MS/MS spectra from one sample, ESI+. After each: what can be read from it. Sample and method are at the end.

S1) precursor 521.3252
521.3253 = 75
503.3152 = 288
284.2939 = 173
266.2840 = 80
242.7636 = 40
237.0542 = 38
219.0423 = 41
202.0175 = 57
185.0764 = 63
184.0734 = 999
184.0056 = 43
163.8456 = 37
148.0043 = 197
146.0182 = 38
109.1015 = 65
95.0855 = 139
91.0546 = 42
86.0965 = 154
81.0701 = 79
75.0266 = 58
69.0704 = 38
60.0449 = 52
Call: Mass differences fit H2O to 503.3152. Fragments with one fitting formula: 109.1015 C8H13+, 95.0855 C7H11+, 86.0965 C5H12N+, 81.0701 C6H9+, 60.0449 C2H6NO+. Retention time: 5.9 min.

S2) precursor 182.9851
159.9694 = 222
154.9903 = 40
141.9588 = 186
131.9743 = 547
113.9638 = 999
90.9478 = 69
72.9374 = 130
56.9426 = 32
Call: Reads as inorganic or metal-containing ion. (p = 0.80). Retention time: 5.9 min.

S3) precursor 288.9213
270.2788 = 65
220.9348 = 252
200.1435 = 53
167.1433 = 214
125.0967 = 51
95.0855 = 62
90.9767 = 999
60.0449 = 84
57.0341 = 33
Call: Reads as inorganic or metal-containing ion. This scan alone may not settle the call. (p = 0.78). Retention time: 5.9 min.

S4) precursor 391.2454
391.2454 = 579 precursor
355.2632 = 89
309.2577 = 122
167.0340 = 123 C8H7O4+
149.0235 = 999 C8H5O3+
145.1013 = 67 C11H13+
90.9766 = 59
71.0857 = 150 C5H11+
57.0705 = 90 C4H9+
Call: Ion formula probably C21H36NaO5+. Another ion of the same compound would help confirm this. (p = 0.79). Retention time: 5.9 min.

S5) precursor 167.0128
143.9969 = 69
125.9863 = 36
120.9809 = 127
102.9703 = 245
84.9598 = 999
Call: Reads as inorganic or metal-containing ion. (p = 0.80). Retention time: 5.9 min.

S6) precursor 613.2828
498.2906 = 153 C23H48NO6S2+ (C3HNO4 lost)
481.2776 = 63
480.2782 = 280
463.2710 = 148
462.2674 = 999
338.2554 = 83
337.2524 = 457
319.2418 = 219
282.2792 = 60 C18H36NO+
241.1964 = 35
227.1804 = 67 C17H23+
227.1434 = 119 C16H19O+
213.1638 = 79 C16H21+
209.1323 = 138
208.0637 = 135 C7H14NO4S+
199.1479 = 68 C15H19+
159.1173 = 74 C12H15+
126.0220 = 372 C2H8NO3S+
81.0702 = 30
Call: Ion formula C26H49N2O10S2+; adduct and structure open. Likely class: Steroids and steroid derivatives. (p = 0.99). Retention time: 5.9 min.

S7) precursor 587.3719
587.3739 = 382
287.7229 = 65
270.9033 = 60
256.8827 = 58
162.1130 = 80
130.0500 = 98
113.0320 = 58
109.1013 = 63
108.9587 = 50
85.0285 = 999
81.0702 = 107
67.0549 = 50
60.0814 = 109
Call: Fragments with one fitting formula: 162.1130 C7H16NO3+, 130.0500 C5H8NO3+, 109.1013 C8H13+, 85.0285 C4H5O2+, 81.0702 C6H9+, 67.0549 C5H7+, 60.0814 C3H10N+. Often a marker: 85.0285 (the acylcarnitine marker); isomers are possible. Retention time: 5.9 min.

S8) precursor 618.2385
548.9811 = 46
520.2699 = 167 C26H43NNaO6S+ (H2O4S lost)
502.2618 = 162
484.2504 = 83 C22H39NNaO9+ (C4H6OS2 lost)
395.2557 = 292
148.0040 = 999
134.9118 = 43
130.8986 = 45
Call: Tentatively 3-Sulfocholyltaurine, CC(CCC(=O)NCCS(=O)(=O)O)C1CCC2C3C(O)CC4CC(OS(=O)(=O)O)CCC4(C)C3CC(O)C12C or a related isomer (C26H45NO10S2, [M+Na]+). Likely class: Steroids and steroid derivatives. (p = 0.51). Retention time: 6.0 min.
Ranked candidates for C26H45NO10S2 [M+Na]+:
  3-Sulfocholyltaurine, CC(CCC(=O)NCCS(=O)(=O)O)C1CCC2C3C(O)CC4CC(OS(=O)(=O)O)CCC4(C)C3CC(O)C12C, p=14%
  CC(CCC(=O)NCCS(=O)(=O)O)C1CCC2C3C(OS(=O)(=O)O)CC4CC(O)CCC4(C)C3CC(O)C12C, p=9%
  CC(CCC(=O)NCCS(=O)(=O)O)C1CCC2C3C(OS(=O)(=O)O)C(O)C4CC(O)CCC4(C)C3CCC12C, p=7%
  something else, p=70%

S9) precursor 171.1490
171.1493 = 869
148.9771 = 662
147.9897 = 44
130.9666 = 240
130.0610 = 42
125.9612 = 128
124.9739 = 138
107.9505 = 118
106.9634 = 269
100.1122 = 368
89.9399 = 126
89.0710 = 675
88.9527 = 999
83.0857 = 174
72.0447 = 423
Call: Likely formula C9H18N2O ([M+H]+, ion C9H19N2O+). Some main peaks are unassigned, so the spectrum may be mixed. Retention time: 6.0 min.

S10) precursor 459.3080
459.3080 = 999 precursor
439.0063 = 42
230.8289 = 33
164.1099 = 32
160.8661 = 32
159.1173 = 43 C12H15+
149.1332 = 39 C11H17+
149.0965 = 178 C10H13O+
135.0808 = 86 C9H11O+
126.0218 = 39
121.1010 = 68 C9H13+
119.0856 = 637 C9H11+
109.1012 = 44 C8H13+
95.0856 = 48 C7H11+
81.0700 = 44 C6H9+
71.0012 = 31
60.0450 = 29
Call: [M+Na]+ of C26H44O5; probably CCOC(=O)CCC(C)C1CCC2C3C(O)CC4CC(O)CCC4(C)C3CC(O)C12C or a near isomer. Likely class: Steroids and steroid derivatives. Another ion of the same compound would help confirm this. (p = 0.77). Retention time: 6.0 min.

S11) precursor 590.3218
531.2478 = 376 C27H41NaO7P+ (C3H9N lost)
440.9366 = 63
407.2569 = 99
391.8326 = 53
385.2729 = 106
194.8154 = 50
162.1128 = 111 C7H16NO3+
146.9818 = 999 C2H5NaO4P+
119.0853 = 80 C9H11+
107.0860 = 58 C8H11+
91.0540 = 80 C7H7+
86.0966 = 440 C5H12N+
85.0288 = 97 C4H5O2+
81.0704 = 52 C6H9+
67.0549 = 59 C5H7+
57.0340 = 55 C3H5O+
Call: Tentatively the lipid LPC 22:6 (C30H50NO7P, [M+Na]+). (p = 0.58). Retention time: 6.0 min.

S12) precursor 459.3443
459.3465 = 999 precursor
382.2008 = 36
325.3163 = 39
177.1640 = 37 C13H21+
175.1478 = 49 C13H19+
149.0965 = 177 C10H13O+
135.0808 = 254 C9H11O+
130.0498 = 53
119.0856 = 794 C9H11+
107.0857 = 65 C8H11+
95.0853 = 49 C7H11+
81.0698 = 34 C6H9+
Call: Likely formula C29H46O4 ([M+H]+, ion C29H47O4+). This scan alone may not settle the call. (p = 0.74). Retention time: 6.0 min.

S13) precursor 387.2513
387.2516 = 999 precursor
315.2205 = 35
314.1227 = 124
313.1202 = 222
240.2694 = 120
135.1174 = 29 C10H15+
121.0648 = 48 C8H9O+
119.0492 = 37 C8H7O+
111.0443 = 56 C6H7O2+
106.0733 = 46
105.0700 = 417 C8H9+
95.0855 = 28 C7H11+
94.9512 = 23
85.0290 = 26 C4H5O2+
83.0493 = 247 C5H7O+
Call: Ion formula probably C22H36NaO4+. This scan alone may not settle the call. (p = 0.64). Retention time: 6.0 min.
Ranked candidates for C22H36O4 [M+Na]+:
  CC=C(C)CC(C)C(O)C(C)C(=O)C(C)C=C(C)C=CCC(C)C(=O)O, p=11%
  something else, p=89%

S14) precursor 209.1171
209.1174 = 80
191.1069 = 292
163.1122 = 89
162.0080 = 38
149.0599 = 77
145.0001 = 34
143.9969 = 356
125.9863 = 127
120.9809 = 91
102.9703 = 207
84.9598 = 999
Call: Ion formula probably C12H17O3+. This spectrum alone may not be enough to confirm it. Some main peaks are unassigned, so the spectrum may be mixed. Retention time: 6.0 min.

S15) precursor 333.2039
333.2043 = 999 precursor
315.2375 = 74
216.9277 = 54
167.1419 = 61
149.0599 = 273 C9H9O2+ (C9H21NaO2 lost)
97.1013 = 77 C7H13+
95.0859 = 117 C7H11+
83.0857 = 61 C6H11+
81.0700 = 105 C6H9+
Call: Ion formula probably C18H30NaO4+. This scan alone may not settle the call. (p = 0.67). Retention time: 6.0 min.
Ranked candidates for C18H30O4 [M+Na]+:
  4-hydroxy-6-(2-hydroxytridecyl)-pyran-2-one, CCCCCCCCCCCC(O)Cc1cc(O)cc(=O)o1, p=7%
  Hygrophorone C12, CCCCCCCCCCCCC(=O)C1(O)C(=O)C=CC1O, p=3%
  something else, p=90%

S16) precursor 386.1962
249.1124 = 44 C14H17O4+ (C8H11NO lost)
159.0770 = 46
147.1142 = 31
130.0864 = 48
129.0547 = 63 C6H9O3+
121.0649 = 227 C8H9O+
119.0494 = 73 C8H7O+
106.0734 = 43
105.0700 = 999 C8H9+
99.0443 = 53 C5H7O2+
93.0701 = 41 C7H9+
85.0844 = 43
84.0809 = 385
83.0493 = 33
81.0700 = 32
69.0338 = 39
Call: Ion formula probably C22H28NO5+. (p = 0.78). Retention time: 6.1 min.

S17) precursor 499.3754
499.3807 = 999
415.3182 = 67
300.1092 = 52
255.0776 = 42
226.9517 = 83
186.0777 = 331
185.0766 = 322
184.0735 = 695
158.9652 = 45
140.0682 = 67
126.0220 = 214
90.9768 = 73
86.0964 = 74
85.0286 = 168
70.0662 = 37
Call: Fragments with one fitting formula: 86.0964 C5H12N+, 85.0286 C4H5O2+. Retention time: 6.1 min.

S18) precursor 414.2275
414.2310 = 63 precursor
340.9758 = 43
263.9780 = 42
220.9346 = 56
173.8492 = 37
135.1161 = 44 C10H15+
133.0654 = 314 C9H9O+
130.0502 = 93 C5H8NO3+
122.0272 = 53
121.0647 = 76 C8H9O+
119.0857 = 477 C9H11+
107.0860 = 53 C8H11+
105.0700 = 999 C8H9+
95.0858 = 80 C7H11+
93.0701 = 74 C7H9+
90.9765 = 54
88.0396 = 51 C3H6NO2+
85.0287 = 191 C4H5O2+
81.0704 = 43 C6H9+
80.9483 = 59
60.0813 = 42 C3H10N+
57.0704 = 34
Call: Ion formula probably C24H32NO5+. This scan alone may not settle the call. (p = 0.69). Retention time: 6.1 min.

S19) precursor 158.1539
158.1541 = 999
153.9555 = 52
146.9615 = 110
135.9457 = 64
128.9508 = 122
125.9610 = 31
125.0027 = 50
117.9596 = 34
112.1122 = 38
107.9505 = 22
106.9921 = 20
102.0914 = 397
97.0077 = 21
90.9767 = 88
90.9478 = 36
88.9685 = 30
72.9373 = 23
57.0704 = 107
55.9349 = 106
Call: Likely formula C9H19NO ([M+H]+, ion C9H20NO+). Retention time: 6.1 min.

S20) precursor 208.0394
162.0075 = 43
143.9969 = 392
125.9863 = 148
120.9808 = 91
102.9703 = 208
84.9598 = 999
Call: Probably not a sample metabolite as such: calcium adduct ion, CaC7H10N3O2+. (p = 0.80). Retention time: 6.1 min.

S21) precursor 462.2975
462.3011 = 298 precursor
444.2884 = 259 C23H43NO5P+ (H2O lost)
388.2634 = 57
337.2513 = 47 C17H38O4P+ (C6H7NO2 lost)
308.2942 = 617 C20H38NO+ (C3H7O5P lost)
290.2840 = 598 C20H36N+ (C3H9O6P lost)
135.1171 = 102 C10H15+
133.1012 = 48 C10H13+
130.0499 = 999 C5H8NO3+
126.0221 = 107
121.1012 = 118 C9H13+
119.0854 = 44 C9H11+
109.1014 = 128 C8H13+
107.0852 = 50 C8H11+
95.0856 = 209 C7H11+
93.0700 = 132 C7H9+
84.0809 = 48 C5H10N+
84.0445 = 159 C4H6NO+
81.0700 = 189 C6H9+
79.0545 = 52 C6H7+
69.0703 = 51 C5H9+
67.0546 = 103 C5H7+
Call: Likely the lipid LPE O-18:3 (C23H44NO6P, [M+H]+). This scan alone may not settle the call. (p = 0.76). Retention time: 6.1 min.

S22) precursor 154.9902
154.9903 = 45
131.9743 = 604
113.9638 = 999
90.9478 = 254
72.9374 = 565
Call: Reads as inorganic or metal-containing ion. (p = 0.80). Retention time: 6.2 min.
